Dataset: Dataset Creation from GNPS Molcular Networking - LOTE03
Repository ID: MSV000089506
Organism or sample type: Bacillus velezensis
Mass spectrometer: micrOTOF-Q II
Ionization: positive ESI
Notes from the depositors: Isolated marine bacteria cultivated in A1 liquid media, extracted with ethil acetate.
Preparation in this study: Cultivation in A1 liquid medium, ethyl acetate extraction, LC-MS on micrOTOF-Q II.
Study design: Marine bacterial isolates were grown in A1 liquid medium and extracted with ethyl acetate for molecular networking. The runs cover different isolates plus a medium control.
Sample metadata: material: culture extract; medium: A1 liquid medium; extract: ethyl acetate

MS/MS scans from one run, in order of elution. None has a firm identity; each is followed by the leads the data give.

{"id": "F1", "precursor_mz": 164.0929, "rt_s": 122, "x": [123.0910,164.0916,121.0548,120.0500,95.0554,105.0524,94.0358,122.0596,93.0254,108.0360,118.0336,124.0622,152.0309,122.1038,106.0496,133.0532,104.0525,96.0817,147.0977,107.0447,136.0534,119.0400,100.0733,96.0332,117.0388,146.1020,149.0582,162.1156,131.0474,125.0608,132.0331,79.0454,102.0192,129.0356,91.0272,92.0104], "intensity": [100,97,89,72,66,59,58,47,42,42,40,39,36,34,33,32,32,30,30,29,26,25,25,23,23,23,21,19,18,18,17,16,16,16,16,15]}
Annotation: Low-mass fragments fit 106.0496 C3H8NO3+, 96.0817 C6H10N+. No formula scored well. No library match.

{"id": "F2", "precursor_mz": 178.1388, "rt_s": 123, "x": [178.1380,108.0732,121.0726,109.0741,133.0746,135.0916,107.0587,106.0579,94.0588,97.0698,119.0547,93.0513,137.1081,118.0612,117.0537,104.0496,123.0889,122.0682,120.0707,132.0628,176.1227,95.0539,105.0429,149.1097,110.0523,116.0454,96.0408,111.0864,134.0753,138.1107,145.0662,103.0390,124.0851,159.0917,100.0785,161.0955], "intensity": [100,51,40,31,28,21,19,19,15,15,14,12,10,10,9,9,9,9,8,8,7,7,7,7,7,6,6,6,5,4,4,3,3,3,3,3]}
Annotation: No formula scored well. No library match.

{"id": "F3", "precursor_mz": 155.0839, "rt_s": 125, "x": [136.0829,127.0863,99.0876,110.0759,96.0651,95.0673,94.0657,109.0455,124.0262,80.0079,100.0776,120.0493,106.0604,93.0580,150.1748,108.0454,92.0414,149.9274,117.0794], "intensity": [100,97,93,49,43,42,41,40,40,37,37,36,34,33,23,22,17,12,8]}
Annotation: Low-mass fragments fit 108.0454 C6H6NO+, 94.0657 C6H8N+. No formula scored well. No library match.

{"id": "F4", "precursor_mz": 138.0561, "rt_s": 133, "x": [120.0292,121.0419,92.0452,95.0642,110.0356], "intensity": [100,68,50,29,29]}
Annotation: Ion formula probably C7H8NO2+. Some main peaks are unassigned, so the spectrum may be mixed.

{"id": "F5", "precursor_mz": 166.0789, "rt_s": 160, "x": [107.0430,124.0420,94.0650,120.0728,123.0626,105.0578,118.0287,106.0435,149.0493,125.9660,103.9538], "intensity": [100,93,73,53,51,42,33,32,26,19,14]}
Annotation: Precursor loses CH2O2 to 120.0728. No formula scored well. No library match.

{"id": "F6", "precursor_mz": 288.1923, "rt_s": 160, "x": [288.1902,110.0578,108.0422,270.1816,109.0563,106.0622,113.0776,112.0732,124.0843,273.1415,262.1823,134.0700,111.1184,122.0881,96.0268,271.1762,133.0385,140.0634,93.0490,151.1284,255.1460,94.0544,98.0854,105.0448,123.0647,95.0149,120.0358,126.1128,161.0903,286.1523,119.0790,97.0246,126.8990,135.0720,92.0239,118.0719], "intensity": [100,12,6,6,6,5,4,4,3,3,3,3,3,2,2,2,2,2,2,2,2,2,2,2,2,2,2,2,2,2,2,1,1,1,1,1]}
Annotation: Precursor loses H2O to 270.1816. No formula scored well. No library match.

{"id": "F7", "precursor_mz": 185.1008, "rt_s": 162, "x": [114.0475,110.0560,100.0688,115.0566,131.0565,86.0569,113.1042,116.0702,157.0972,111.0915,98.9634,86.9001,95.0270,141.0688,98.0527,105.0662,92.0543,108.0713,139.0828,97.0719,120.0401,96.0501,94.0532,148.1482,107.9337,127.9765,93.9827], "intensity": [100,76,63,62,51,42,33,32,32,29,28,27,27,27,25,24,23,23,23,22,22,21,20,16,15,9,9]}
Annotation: Low-mass fragments fit 116.0702 C5H10NO2+. No formula scored well. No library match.

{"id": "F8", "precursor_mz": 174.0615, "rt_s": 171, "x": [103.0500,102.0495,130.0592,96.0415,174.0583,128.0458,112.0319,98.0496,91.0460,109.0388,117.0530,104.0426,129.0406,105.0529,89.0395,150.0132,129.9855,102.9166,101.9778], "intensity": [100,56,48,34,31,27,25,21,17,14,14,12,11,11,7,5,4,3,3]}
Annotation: Precursor loses CH3NO to 129.0406. Low-mass fragments fit 103.0500 C3H7N2O2+. No formula scored well. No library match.

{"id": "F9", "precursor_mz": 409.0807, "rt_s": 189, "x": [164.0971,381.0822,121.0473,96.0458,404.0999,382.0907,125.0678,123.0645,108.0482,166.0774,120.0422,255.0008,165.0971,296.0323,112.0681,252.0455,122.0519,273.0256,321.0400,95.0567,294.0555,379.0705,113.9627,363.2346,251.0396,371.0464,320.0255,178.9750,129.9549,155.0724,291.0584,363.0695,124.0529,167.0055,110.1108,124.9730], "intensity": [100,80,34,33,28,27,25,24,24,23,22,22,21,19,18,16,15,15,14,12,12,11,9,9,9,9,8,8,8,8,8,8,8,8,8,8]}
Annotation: Precursor loses CO to 381.0822, CH2O to 379.0705. Low-mass fragments fit 96.0458 C5H6NO+. No formula scored well. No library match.

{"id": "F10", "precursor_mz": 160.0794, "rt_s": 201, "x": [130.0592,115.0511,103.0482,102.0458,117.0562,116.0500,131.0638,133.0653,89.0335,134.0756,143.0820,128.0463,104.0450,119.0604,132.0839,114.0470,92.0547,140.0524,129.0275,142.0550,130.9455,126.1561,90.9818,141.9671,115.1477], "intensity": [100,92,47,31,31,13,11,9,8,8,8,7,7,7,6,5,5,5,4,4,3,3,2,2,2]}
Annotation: No formula scored well. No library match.

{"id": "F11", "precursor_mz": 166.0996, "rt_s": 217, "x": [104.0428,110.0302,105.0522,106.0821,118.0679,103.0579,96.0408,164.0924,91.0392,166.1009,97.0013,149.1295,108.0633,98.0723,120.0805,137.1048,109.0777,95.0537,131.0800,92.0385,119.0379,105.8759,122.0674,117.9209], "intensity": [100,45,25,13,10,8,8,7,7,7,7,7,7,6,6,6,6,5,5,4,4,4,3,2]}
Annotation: No formula scored well. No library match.

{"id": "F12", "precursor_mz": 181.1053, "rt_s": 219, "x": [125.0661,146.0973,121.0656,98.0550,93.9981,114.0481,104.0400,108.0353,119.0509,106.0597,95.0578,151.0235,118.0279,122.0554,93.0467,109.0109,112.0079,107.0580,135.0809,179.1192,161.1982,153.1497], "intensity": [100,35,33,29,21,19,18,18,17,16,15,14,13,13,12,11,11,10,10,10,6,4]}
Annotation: No formula scored well. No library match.

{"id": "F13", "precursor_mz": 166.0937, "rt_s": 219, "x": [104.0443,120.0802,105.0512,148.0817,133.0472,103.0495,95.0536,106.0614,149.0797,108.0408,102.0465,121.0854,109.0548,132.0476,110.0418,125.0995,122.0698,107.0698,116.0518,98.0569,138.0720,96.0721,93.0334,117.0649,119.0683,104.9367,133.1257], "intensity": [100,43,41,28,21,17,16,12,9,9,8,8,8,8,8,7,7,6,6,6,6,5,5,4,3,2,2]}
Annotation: Precursor loses H2O to 148.0817. Low-mass fragments fit 107.0698 C4H11O3+. No formula scored well. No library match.

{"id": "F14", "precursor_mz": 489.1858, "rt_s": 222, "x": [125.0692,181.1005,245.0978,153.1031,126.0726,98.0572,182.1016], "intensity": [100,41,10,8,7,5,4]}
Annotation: Ion formula probably C20H33N4O6S2+.

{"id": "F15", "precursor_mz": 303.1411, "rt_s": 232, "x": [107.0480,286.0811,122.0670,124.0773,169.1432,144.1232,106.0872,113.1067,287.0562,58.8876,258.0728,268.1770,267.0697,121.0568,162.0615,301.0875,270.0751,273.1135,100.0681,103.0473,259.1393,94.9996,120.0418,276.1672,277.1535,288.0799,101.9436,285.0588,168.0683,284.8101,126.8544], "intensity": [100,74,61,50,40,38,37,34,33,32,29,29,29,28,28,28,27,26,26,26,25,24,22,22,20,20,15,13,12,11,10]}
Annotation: Low-mass fragments fit 113.1067 C6H13N2+, 106.0872 C4H12NO2+. No formula scored well. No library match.
